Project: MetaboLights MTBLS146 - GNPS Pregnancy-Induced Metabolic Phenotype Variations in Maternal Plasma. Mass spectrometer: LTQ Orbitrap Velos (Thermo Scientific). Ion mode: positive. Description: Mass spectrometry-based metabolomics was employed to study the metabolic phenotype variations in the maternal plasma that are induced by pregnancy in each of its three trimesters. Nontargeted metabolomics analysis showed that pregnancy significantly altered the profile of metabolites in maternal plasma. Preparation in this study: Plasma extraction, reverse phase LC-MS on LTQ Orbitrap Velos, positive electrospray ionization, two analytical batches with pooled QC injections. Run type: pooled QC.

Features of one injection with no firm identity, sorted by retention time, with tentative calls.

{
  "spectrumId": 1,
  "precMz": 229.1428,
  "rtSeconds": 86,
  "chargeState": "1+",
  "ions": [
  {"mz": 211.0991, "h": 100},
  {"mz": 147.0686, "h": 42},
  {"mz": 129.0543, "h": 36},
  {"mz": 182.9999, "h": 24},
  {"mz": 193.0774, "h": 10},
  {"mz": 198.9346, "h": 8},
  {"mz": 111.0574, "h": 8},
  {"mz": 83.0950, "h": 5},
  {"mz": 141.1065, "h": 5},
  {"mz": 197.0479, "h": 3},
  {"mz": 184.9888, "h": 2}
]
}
The ion is C12H21O4+. This scan alone may not settle the call. Much of the strong signal is not assigned to this ion.

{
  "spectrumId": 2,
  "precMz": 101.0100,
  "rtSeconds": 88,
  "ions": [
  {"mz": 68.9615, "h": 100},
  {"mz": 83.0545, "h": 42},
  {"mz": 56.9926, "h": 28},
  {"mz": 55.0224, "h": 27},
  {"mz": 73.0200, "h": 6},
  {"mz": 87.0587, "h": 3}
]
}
Reads as inorganic or metal-containing ion. This scan alone may not settle the call.

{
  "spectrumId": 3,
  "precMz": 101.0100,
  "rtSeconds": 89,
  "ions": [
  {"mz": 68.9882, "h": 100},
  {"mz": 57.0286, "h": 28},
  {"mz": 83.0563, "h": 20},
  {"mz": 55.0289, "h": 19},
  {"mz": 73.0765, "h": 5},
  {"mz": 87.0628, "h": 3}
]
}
Reads as inorganic or metal-containing ion. This scan alone may not settle the call.

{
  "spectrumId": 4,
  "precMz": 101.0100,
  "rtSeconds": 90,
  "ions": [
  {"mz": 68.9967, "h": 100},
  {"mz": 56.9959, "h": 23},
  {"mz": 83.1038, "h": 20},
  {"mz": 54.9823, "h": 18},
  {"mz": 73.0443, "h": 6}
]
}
Reads as inorganic or metal-containing ion. This scan alone may not settle the call.

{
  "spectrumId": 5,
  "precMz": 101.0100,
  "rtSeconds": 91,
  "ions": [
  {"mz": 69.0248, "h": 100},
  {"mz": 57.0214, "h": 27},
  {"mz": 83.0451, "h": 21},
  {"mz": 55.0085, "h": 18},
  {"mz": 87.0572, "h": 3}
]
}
Reads as inorganic or metal-containing ion. This scan alone may not settle the call.

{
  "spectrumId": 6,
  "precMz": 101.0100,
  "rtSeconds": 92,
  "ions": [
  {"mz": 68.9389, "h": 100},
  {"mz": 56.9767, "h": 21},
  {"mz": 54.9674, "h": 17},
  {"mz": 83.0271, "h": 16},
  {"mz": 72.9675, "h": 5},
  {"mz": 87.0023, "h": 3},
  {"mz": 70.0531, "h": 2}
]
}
Reads as inorganic or metal-containing ion.

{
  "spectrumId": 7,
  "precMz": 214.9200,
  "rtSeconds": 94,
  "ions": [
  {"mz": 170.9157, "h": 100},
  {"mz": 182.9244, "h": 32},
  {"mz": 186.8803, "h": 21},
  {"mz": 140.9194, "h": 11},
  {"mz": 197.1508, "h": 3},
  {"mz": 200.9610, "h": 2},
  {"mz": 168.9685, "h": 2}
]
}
Reads as inorganic or metal-containing ion. This scan alone may not settle the call.

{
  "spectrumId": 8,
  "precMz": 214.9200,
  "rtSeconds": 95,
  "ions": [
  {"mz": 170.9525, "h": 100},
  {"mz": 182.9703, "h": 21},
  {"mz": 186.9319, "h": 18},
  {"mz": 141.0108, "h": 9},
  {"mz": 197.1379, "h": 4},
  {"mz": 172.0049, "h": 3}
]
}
Reads as inorganic or metal-containing ion. This scan alone may not settle the call.

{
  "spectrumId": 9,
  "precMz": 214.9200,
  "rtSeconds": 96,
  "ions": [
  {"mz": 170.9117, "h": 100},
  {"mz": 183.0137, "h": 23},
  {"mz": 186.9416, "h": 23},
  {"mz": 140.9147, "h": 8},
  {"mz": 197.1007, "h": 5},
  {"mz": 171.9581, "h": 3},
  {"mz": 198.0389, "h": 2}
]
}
Reads as inorganic or metal-containing ion. This scan alone may not settle the call.

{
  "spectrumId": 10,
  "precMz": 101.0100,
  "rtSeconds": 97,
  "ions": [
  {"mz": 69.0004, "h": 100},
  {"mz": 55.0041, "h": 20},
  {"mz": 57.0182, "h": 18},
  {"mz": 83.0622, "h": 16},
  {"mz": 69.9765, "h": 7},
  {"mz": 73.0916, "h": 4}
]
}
Reads as inorganic or metal-containing ion. This scan alone may not settle the call.

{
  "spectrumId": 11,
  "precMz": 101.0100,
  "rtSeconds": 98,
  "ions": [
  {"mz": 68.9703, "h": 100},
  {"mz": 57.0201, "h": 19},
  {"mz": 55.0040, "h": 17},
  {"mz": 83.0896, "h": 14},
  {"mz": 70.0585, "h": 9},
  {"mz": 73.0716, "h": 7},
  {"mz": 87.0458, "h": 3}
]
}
Reads as inorganic or metal-containing ion. This scan alone may not settle the call.

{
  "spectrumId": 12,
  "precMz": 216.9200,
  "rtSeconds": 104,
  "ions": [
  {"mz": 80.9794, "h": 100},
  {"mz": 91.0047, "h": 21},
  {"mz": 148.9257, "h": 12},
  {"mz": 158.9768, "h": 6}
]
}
Reads as inorganic or metal-containing ion. This scan alone may not settle the call.

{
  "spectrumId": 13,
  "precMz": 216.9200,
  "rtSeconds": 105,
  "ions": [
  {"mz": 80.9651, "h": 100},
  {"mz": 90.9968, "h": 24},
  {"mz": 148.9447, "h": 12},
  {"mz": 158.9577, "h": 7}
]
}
Reads as inorganic or metal-containing ion. This scan alone may not settle the call.

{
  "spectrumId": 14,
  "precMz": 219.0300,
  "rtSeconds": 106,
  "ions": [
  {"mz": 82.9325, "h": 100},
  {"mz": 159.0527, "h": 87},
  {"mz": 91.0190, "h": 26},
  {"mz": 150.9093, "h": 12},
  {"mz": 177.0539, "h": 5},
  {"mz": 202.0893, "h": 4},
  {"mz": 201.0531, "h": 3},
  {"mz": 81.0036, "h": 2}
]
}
Reads as inorganic or metal-containing ion. This scan alone may not settle the call.

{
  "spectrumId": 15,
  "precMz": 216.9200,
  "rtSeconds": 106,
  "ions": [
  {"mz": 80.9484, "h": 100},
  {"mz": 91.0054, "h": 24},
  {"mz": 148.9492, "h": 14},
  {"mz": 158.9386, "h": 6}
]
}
Reads as inorganic or metal-containing ion.

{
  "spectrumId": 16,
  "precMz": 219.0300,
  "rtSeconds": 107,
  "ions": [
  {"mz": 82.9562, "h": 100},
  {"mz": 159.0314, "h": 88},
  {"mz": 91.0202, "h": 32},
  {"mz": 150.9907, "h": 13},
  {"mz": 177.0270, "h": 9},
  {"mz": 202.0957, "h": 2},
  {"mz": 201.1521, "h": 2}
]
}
Reads as inorganic or metal-containing ion. This scan alone may not settle the call.

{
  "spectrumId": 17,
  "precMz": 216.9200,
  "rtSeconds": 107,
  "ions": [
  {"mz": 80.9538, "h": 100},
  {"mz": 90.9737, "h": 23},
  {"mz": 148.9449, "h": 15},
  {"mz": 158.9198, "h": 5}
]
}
Reads as inorganic or metal-containing ion.

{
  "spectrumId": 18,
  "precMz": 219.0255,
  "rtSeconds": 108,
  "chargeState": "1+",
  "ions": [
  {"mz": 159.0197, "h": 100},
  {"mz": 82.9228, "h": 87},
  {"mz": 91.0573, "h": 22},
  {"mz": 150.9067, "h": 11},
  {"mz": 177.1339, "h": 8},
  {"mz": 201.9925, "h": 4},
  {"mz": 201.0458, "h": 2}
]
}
Reads as inorganic or metal-containing ion. This scan alone may not settle the call.

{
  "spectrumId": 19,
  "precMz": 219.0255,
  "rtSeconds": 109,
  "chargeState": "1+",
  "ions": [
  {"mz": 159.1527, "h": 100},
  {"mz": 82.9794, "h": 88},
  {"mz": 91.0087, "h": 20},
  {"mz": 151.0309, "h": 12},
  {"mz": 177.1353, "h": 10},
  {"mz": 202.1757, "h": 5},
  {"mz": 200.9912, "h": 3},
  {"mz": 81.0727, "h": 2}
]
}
Reads as inorganic or metal-containing ion. This scan alone may not settle the call.

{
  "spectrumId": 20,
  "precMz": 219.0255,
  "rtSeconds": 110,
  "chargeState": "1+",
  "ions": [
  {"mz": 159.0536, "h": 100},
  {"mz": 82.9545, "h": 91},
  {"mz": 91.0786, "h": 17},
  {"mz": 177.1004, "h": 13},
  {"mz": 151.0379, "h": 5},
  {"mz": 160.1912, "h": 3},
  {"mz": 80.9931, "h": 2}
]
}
Reads as inorganic or metal-containing ion. This scan alone may not settle the call.

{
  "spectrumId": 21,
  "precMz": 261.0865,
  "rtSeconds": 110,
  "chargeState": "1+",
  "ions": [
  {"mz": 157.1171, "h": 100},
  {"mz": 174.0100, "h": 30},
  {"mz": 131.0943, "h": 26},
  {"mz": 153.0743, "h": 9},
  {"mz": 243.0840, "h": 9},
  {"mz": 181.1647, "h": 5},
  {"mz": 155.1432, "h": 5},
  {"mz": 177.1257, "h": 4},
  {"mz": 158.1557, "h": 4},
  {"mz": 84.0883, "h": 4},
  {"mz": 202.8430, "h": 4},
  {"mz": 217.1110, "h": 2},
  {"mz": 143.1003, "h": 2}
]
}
The ion is C8H18N2NaO4S+. This scan alone may not settle the call.

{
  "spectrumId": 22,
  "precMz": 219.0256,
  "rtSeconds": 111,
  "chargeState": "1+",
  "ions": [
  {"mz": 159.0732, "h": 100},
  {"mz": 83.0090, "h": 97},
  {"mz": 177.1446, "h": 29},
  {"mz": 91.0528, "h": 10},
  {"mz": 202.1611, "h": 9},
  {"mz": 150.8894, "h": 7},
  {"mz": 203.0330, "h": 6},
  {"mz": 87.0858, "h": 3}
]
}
Reads as inorganic or metal-containing ion. This scan alone may not settle the call.

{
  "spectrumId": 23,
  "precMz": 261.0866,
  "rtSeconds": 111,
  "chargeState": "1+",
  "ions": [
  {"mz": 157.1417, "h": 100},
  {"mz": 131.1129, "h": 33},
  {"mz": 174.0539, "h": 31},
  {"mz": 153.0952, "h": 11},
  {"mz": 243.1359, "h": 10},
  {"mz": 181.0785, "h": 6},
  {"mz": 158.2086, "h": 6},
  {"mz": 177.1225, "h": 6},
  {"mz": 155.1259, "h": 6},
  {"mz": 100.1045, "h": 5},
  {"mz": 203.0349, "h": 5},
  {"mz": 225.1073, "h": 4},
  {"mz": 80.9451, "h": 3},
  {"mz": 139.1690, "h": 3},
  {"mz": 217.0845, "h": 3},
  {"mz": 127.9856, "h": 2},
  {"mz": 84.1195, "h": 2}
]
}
The ion is C8H18N2NaO4S+. This scan alone may not settle the call. Much of the strong signal is not assigned to this ion.

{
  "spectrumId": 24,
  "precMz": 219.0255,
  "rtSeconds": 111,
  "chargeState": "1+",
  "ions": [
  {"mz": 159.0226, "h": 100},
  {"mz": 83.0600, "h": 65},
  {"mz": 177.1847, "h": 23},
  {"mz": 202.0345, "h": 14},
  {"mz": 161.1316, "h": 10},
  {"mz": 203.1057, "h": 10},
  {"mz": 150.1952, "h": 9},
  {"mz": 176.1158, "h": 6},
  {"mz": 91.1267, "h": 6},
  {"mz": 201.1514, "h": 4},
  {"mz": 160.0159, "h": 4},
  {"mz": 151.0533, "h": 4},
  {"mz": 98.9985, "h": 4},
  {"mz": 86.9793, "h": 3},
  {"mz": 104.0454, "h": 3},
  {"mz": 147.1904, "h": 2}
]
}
Reads as inorganic or metal-containing ion. This scan alone may not settle the call.

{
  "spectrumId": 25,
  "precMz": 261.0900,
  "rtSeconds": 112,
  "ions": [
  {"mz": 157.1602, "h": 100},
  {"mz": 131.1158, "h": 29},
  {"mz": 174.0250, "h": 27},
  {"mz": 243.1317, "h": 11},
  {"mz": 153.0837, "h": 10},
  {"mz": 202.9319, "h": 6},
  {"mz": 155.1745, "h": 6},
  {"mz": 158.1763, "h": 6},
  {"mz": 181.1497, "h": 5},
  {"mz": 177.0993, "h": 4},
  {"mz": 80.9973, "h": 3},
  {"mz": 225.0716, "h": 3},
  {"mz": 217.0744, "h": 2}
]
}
Ion formula probably C8H18N2NaO4S+. This scan alone may not settle the call. Much of the strong signal is not assigned to this ion.
